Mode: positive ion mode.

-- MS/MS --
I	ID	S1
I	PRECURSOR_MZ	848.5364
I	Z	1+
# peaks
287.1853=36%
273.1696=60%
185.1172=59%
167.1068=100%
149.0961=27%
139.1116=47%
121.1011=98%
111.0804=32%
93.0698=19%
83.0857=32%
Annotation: By mass alone: 167.1068 C10H15O2+, 149.0961 C10H13O+, 139.1116 C9H15O+, 111.0804 C7H11O+, 93.0698 C7H9+, 83.0857 C6H11+. RT 665 s.

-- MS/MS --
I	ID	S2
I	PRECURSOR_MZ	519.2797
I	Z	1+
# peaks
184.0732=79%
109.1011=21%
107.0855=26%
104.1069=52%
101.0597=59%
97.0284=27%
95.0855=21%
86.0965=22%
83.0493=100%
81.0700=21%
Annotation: By mass alone: 109.1011 C8H13+, 107.0855 C8H11+, 104.1069 C5H14NO+, 101.0597 C5H9O2+, 97.0284 C5H5O2+, 95.0855 C7H11+, 86.0965 C5H12N+, 83.0493 C5H7O+, 81.0700 C6H9+. Often a marker: 104.1069 (choline); isomers are possible. RT 586 s.

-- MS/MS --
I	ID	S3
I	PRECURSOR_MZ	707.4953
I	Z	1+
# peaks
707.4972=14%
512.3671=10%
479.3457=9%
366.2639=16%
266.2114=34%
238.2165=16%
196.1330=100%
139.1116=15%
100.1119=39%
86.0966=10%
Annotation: Ranked ion formulas (unconfirmed): C38H67N4O8+ (score 0.27, explains 95%). By mass alone: 139.1116 C9H15O+, 100.1119 C6H14N+, 86.0966 C5H12N+. RT 676 s.

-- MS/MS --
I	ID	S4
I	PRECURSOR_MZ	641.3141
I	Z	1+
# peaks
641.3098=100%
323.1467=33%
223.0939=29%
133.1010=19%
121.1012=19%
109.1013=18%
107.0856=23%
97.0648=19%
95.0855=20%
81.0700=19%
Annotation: Ranked ion formulas (unconfirmed): C30H50NaO13+ (score 0.37, explains 96%). By mass alone: 109.1013 C8H13+, 107.0856 C8H11+, 97.0648 C6H9O+, 95.0855 C7H11+, 81.0700 C6H9+. RT 608 s.

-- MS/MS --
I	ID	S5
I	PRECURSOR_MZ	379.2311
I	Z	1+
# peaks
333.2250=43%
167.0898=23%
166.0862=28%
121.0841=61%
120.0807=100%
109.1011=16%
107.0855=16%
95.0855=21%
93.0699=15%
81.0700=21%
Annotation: Best ion formula, uncertain: C21H32NO5+. What was isolated is the M+1 isotope of that ion. RT 586 s.

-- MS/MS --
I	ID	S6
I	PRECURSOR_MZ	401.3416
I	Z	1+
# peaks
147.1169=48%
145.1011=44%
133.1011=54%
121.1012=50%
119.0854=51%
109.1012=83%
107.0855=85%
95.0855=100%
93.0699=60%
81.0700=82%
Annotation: Ion C27H45O2+, likely [M+H]+ of C27H44O2; structure open. RT 649 s.
Peak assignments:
147.1169 = C11H15+
119.0854 = C9H11+
109.1012 = C8H13+
107.0855 = C8H11+
95.0855 = C7H11+
93.0699 = C7H9+
81.0700 = C6H9+
Ranked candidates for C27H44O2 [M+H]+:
alfacalcidol, C=C1C(=CC=C2CCCC3(C)C2CCC3C(C)CCCC(C)C)CC(O)CC1O (39%)
Calcidiol, C=C1CCC(O)CC1=CC=C1CCCC2(C)C1CCC2C(C)CCCC(C)(C)O (24%)
CC(=O)OCC=C(C)CCC=C(C)CCC=C(C)CCC=C(C)CCC=C(C)C (7%)
CC(=O)OC(C=C(C)CCC=C(C)C)CC=C(C)CCC=C(C)CCC=C(C)C (3%)
24-methylhexacosa-2,4,16-triyne-1,6-diol, CCC(C)CCCCCCC#CCCCCCCCCCC(O)C#CC#CCO (3%)
something else (24%)

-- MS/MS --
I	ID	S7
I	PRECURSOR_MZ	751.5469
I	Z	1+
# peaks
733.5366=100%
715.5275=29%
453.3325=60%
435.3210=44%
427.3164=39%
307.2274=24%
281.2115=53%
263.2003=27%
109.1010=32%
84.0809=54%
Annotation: Best ion formula, uncertain: C42H75N2O9+. RT 728 s.
Peak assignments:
733.5366 = C42H73N2O8+ loss of H2O
715.5275 = C42H71N2O7+ loss of 2 H2O
453.3325 = C25H45N2O5+
435.3210 = C25H43N2O4+
427.3164 = C23H43N2O5+
307.2274 = C19H31O3+
281.2115 = C17H29O3+
263.2003 = C17H27O2+
109.1010 = C8H13+
84.0809 = C5H10N+

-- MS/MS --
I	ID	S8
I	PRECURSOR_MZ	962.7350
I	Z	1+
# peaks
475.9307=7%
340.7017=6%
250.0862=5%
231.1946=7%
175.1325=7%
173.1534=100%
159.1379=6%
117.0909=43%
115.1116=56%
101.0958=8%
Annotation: Best ion formula, uncertain: C49H104NO16+. RT 715 s.
Peak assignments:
250.0862 = C16H12NO2+
231.1946 = C13H27O3+
175.1325 = C9H19O3+
173.1534 = C10H21O2+
159.1379 = C9H19O2+
117.0909 = C6H13O2+
115.1116 = C7H15O+
101.0958 = C6H13O+
Ranked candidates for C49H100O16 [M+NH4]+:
CCCCOCC(C)OCC(C)OCC(C)OCC(C)OCC(C)OCC(C)OCC(C)OCC(C)OCC(C)OCC(C)OCC(C)OCC(C)OCC(C)OCC(C)OCC(C)O (in silico) (13%)
something else (87%)

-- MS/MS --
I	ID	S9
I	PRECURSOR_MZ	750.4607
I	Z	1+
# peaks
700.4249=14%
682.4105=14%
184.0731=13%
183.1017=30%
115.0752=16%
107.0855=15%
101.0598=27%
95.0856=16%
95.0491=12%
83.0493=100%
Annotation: By mass alone: 115.0752 C6H11O2+, 107.0855 C8H11+, 101.0598 C5H9O2+, 95.0856 C7H11+, 95.0491 C6H7O+, 83.0493 C5H7O+. RT 642 s.

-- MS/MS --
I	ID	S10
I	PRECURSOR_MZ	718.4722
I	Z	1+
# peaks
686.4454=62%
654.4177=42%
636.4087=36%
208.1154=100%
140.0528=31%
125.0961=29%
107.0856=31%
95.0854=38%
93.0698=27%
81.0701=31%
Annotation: Precursor loses CH4O to 686.4454. By mass alone: 125.0961 C8H13O+, 107.0856 C8H11+, 95.0854 C7H11+, 93.0698 C7H9+, 81.0701 C6H9+. RT 733 s.

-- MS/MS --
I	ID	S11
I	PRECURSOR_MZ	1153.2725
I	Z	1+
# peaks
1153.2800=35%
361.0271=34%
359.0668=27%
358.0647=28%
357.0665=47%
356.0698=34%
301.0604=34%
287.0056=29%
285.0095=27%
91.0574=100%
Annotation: Unassigned. RT 769 s.

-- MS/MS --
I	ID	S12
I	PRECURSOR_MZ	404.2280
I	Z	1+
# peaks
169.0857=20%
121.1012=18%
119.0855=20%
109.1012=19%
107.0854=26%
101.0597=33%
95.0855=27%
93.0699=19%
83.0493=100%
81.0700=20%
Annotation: Best ion formula, uncertain: C19H34NO8+. RT 603 s.
Peak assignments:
169.0857 = C9H13O3+
119.0855 = C9H11+
109.1012 = C8H13+
107.0854 = C8H11+
101.0597 = C5H9O2+
95.0855 = C7H11+
93.0699 = C7H9+
83.0493 = C5H7O+
81.0700 = C6H9+

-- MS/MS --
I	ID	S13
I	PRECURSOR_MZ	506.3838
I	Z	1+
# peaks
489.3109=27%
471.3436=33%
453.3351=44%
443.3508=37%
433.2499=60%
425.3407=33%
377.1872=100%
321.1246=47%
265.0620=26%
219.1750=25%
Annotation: Best ion formula, uncertain: C30H52NO5+. RT 720 s.
Peak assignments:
453.3351 = C30H45O3+ loss of 2 H2O + NH3
443.3508 = C29H47O3+ loss of CH5NO2
425.3407 = C29H45O2+ loss of CH7NO3
219.1750 = C15H23O+
Ranked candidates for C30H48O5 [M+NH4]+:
Asiatic Acid, CC1CCC2(C(=O)O)CCC3(C)C(=CCC4C5(C)CC(O)C(O)C(C)(CO)C5CCC43C)C2C1C (24%)
bayogenin, CC1(C)CCC2(C(=O)O)CCC3(C)C(=CCC4C5(C)CC(O)C(O)C(C)(CO)C5CCC43C)C2C1 (3%)
something else (73%)

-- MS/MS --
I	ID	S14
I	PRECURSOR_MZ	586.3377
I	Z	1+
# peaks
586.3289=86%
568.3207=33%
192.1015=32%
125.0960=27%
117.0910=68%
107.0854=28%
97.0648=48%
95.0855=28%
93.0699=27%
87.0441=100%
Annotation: Ranked ion formulas (unconfirmed): C33H48NO8+ (score 0.81, explains 95%). If C33H48NO8+: assigned ions: 192.1015 C11H14NO2+, 125.0960 C8H13O+, 117.0910 C6H13O2+, 107.0854 C8H11+, 97.0648 C6H9O+, 95.0855 C7H11+, 93.0699 C7H9+, 87.0441 C4H7O2+. RT 580 s.

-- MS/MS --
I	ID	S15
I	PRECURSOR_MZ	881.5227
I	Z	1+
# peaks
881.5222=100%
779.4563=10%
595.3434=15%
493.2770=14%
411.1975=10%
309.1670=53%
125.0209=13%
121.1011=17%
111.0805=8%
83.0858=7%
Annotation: Best ion formula, uncertain: C45H78NaO15+. This ion alone may not settle the call. RT 677 s.
Peak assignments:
881.5222 = precursor
595.3434 = C30H52NaO10+
493.2770 = C25H42NaO8+
411.1975 = C19H32NaO8+
309.1670 = C15H26NaO5+
125.0209 = C4H6NaO3+
111.0805 = C7H11O+
83.0858 = C6H11+

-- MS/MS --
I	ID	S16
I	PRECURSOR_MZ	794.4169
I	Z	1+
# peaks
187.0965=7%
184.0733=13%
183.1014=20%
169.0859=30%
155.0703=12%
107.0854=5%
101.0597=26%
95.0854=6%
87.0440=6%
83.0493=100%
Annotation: By mass alone: 155.0703 C8H11O3+, 107.0854 C8H11+, 101.0597 C5H9O2+, 95.0854 C7H11+, 87.0440 C4H7O2+, 83.0493 C5H7O+. RT 614 s.

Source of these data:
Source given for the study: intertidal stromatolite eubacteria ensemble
Mass spectrometer: Q Exactive
Sample metadata: site: S7; method: C18 reverse phase, positive ESI, Q Exactive; setting: stromatolite barrage pool; material: pool water (dissolved organic matter)
Project: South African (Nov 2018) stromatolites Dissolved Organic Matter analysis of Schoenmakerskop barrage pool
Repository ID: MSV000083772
